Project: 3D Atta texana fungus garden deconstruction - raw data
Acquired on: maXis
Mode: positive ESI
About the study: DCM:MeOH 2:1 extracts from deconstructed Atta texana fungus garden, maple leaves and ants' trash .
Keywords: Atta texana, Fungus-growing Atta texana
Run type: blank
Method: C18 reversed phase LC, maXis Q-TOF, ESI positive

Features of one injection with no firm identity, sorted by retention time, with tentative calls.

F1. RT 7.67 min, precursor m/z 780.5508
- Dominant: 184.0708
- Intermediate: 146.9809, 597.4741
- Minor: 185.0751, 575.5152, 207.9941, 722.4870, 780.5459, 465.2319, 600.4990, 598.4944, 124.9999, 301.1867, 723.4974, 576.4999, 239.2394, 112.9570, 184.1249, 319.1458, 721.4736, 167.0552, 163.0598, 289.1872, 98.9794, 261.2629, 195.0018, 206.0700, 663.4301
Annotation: Tentative composition C42H80NNaO8P+.
Annotated peaks: m/z 780.5459 C42H80NNaO8P+ (precursor) | m/z 146.9809 C2H5NaO4P+

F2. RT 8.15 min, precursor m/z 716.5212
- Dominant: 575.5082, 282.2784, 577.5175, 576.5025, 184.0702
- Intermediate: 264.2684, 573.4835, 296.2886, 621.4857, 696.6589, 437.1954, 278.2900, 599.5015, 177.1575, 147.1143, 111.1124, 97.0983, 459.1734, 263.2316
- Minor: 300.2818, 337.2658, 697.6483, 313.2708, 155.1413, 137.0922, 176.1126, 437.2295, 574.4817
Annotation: The ion is C39H75NO8P+.

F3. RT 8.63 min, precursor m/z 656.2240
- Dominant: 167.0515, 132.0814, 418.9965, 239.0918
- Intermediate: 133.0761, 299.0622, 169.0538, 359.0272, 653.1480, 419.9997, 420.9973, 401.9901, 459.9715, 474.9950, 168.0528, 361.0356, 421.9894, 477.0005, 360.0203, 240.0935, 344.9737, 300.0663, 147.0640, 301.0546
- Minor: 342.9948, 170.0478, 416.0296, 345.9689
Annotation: Small ions: 133.0761 C8H9N2+, 132.0814 C9H10N+.

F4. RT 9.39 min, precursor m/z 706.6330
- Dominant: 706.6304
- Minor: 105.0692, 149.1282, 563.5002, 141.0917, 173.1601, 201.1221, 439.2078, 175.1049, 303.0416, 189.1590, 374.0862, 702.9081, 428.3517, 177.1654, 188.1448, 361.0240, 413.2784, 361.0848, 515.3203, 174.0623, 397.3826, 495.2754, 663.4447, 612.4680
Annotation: Tentative composition C42H85NNaO5+. Another ion of the same compound would help confirm this.

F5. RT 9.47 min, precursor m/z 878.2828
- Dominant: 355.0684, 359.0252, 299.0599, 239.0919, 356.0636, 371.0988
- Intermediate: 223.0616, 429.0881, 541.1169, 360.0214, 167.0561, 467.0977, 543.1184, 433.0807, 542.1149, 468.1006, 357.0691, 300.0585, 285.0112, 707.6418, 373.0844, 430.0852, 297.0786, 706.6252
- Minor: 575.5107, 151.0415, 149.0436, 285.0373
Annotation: Reads as siloxane background ion.

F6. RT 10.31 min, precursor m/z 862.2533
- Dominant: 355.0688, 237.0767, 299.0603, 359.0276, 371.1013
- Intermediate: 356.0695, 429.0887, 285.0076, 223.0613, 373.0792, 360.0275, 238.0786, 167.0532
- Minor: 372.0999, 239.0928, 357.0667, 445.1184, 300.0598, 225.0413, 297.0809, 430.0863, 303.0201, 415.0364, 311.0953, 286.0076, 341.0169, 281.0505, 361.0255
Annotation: Reads as siloxane background ion.

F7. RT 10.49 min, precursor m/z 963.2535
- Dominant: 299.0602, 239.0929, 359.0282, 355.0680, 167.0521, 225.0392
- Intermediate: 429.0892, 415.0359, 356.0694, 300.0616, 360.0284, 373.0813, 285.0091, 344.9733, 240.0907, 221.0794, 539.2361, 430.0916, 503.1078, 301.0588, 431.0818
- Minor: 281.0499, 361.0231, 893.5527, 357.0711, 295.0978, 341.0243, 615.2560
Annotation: Reads as siloxane background ion.

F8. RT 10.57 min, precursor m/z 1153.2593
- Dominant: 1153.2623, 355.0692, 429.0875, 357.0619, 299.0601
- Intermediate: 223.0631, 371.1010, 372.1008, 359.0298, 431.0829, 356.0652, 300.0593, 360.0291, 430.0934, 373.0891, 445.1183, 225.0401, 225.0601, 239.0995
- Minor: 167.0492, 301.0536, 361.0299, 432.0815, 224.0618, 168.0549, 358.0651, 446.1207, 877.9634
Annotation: Small ions: 168.0549 C10H6N3+.

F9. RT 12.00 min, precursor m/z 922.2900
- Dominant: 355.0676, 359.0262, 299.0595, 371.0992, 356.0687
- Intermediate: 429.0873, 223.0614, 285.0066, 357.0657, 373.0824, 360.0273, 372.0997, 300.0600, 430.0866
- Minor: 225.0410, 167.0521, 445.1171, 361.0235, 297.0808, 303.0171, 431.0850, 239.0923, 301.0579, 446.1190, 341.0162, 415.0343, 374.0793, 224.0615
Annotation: Reads as siloxane background ion.

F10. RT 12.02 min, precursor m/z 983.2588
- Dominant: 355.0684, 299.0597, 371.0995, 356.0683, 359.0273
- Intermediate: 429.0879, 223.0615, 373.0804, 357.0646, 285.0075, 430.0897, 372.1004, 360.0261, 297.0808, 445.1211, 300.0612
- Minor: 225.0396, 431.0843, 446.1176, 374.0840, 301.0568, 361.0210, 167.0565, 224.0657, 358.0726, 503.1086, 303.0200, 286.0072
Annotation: Reads as siloxane background ion.

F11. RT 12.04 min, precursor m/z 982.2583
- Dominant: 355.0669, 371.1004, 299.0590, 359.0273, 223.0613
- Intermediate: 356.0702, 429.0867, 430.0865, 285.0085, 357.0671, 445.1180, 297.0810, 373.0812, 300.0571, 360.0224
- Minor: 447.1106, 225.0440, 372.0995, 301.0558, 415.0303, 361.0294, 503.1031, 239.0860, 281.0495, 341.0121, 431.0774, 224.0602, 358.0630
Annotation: Reads as siloxane background ion.

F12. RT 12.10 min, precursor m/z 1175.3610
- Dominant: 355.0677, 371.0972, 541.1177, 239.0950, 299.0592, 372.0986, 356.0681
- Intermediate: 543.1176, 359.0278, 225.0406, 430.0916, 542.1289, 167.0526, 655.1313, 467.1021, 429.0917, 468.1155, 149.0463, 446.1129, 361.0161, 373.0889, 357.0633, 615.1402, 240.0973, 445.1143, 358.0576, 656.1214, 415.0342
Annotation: Reads as siloxane background ion. This scan alone may not settle the call.

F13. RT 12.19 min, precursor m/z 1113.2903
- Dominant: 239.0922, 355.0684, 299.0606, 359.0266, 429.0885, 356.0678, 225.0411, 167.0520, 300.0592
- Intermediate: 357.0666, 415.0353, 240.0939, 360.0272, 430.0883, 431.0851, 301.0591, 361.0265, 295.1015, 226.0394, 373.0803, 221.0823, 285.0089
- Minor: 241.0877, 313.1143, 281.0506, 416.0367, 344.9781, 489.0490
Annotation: Reads as siloxane background ion.
